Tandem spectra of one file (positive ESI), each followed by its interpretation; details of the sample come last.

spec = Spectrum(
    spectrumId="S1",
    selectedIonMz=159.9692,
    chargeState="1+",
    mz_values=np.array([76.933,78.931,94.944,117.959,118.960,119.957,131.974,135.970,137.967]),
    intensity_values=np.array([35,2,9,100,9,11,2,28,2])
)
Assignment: Likely inorganic or metal-containing ion. Elutes at 142 s.

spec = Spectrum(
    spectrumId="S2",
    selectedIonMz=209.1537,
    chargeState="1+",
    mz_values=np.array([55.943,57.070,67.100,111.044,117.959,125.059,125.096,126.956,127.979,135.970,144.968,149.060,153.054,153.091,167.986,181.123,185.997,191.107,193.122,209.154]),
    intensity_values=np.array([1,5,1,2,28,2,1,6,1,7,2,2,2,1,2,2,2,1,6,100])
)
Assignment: The ion is C13H21O2+. This scan alone may not settle the call. Elutes at 142 s.

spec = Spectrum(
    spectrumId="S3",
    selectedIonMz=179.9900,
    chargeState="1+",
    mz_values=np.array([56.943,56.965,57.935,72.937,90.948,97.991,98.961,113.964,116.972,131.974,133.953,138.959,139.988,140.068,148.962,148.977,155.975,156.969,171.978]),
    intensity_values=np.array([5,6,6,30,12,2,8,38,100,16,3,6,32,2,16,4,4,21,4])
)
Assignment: Likely inorganic or metal-containing ion. Elutes at 142 s.

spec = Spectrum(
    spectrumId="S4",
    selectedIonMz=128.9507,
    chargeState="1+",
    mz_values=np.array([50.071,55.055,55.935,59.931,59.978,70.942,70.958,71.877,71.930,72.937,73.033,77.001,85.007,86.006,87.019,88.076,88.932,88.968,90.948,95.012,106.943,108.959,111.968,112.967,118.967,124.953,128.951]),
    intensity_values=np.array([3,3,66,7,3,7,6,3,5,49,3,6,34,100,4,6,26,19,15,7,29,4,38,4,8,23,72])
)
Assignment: Likely inorganic or metal-containing ion. Elutes at 142 s.

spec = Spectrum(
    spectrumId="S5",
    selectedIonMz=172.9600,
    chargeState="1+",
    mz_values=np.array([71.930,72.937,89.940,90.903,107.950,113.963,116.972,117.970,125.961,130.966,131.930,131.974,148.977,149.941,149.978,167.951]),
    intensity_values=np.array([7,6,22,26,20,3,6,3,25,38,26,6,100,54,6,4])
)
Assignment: Likely inorganic or metal-containing ion. Elutes at 145 s.

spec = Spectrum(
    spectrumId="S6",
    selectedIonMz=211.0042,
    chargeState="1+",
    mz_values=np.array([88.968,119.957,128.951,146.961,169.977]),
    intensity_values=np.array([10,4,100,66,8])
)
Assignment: Likely inorganic or metal-containing ion. Elutes at 145 s.

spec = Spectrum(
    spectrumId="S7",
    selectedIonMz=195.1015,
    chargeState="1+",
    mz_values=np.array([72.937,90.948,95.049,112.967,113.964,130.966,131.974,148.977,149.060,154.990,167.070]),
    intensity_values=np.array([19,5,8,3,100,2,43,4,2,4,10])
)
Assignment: Tentative composition C11H15O3+. Much of the strong signal is not assigned to this ion. Elutes at 147 s.

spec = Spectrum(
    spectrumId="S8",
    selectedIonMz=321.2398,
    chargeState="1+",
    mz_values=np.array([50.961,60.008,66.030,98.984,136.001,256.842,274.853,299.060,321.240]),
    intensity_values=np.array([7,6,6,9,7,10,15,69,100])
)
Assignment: Likely siloxane background ion. Elutes at 149 s.

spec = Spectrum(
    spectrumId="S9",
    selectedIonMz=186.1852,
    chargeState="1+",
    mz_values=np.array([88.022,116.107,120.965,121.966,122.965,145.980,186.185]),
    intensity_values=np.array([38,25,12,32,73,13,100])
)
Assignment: C11H24NO+; most likely C11H23NO as [M+H]+. No structure assigned. Much of the strong signal is not assigned to this ion. Elutes at 149 s.

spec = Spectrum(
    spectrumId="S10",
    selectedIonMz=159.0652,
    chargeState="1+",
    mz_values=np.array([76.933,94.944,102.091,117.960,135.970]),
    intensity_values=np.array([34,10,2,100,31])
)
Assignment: Likely inorganic or metal-containing ion. Elutes at 149 s.

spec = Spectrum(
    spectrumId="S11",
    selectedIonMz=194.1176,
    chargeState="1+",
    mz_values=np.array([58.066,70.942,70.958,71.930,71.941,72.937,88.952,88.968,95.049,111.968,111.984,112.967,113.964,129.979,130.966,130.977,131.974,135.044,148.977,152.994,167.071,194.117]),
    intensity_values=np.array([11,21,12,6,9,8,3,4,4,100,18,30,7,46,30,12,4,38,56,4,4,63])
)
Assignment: C11H16NO2+; most likely C11H16NO2 as [M]+. No structure assigned. Much of the strong signal is not assigned to this ion. Elutes at 150 s.

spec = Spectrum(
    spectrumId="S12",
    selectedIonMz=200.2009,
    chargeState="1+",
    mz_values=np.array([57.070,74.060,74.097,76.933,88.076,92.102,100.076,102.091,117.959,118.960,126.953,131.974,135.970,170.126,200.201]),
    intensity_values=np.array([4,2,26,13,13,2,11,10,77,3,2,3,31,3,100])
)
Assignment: C12H26NO+; most likely C12H25NO as [M+H]+. No structure assigned. Elutes at 150 s.

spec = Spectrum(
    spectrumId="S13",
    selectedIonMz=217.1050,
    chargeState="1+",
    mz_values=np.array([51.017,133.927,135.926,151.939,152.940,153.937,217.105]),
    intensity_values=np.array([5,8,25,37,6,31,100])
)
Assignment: Likely inorganic or metal-containing ion. Elutes at 151 s.

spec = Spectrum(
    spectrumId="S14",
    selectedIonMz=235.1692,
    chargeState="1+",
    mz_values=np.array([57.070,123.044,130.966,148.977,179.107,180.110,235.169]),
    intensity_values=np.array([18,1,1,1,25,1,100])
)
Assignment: Tentatively 3,5-Ditert-butyl-4-hydroxybenzaldehyde, CC(C)(C)c1cc(C=O)cc(C(C)(C)C)c1O or a related isomer (C15H22O2, [M+H]+). Elutes at 152 s.
Ranked candidates for C15H22O2 [M+H]+: 3,5-Ditert-butyl-4-hydroxybenzaldehyde, CC(C)(C)c1cc(C=O)cc(C(C)(C)C)c1O: 0.44; 3,5-Di-tert-butylsalicylaldehyde, CC(C)(C)c1cc(C=O)c(O)c(C(C)(C)C)c1: 0.06; something else: 0.50
Assigned peaks: m/z 57.070 C4H9+; m/z 179.107 C11H15O2+; m/z 235.169 precursor

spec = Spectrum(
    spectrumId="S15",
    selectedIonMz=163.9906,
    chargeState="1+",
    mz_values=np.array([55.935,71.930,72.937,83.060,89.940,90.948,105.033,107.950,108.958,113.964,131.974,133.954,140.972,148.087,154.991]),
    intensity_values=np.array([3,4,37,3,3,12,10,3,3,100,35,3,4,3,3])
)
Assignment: Likely inorganic or metal-containing ion. Elutes at 153 s.

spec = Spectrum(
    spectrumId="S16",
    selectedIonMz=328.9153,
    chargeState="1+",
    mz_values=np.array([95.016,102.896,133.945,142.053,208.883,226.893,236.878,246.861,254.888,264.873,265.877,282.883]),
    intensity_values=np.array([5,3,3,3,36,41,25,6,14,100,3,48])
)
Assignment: Likely inorganic or metal-containing ion. Elutes at 153 s.

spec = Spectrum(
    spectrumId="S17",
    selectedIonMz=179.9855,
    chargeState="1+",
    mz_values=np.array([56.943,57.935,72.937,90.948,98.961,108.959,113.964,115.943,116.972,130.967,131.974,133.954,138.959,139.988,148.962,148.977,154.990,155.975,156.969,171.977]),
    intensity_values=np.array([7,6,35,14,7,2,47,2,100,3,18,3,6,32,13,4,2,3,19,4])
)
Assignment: Likely iron adduct ion: FeC5H6N3O+. Elutes at 153 s.

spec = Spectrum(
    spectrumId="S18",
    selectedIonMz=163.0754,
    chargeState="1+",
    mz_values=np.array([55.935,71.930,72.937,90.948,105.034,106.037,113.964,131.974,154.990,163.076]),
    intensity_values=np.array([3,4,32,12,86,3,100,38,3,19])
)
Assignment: The ion is C10H11O2+. Much of the strong signal is not assigned to this ion. Elutes at 154 s.

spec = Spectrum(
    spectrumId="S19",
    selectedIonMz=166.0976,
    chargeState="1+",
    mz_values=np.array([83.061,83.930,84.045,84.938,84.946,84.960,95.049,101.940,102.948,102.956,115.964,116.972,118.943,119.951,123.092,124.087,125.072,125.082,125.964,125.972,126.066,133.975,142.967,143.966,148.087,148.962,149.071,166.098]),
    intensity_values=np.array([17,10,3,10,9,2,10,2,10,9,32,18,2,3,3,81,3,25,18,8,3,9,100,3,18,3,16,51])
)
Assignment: C8H12N3O+; most likely C8H11N3O as [M+H]+. No structure assigned. Elutes at 155 s.

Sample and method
Instrument: Q Exactive
Study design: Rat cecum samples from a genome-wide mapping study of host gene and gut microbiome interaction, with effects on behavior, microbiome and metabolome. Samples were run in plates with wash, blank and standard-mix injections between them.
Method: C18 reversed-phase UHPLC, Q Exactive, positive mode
Run type: blank
Data set: SEED - Rat Cecum
Repository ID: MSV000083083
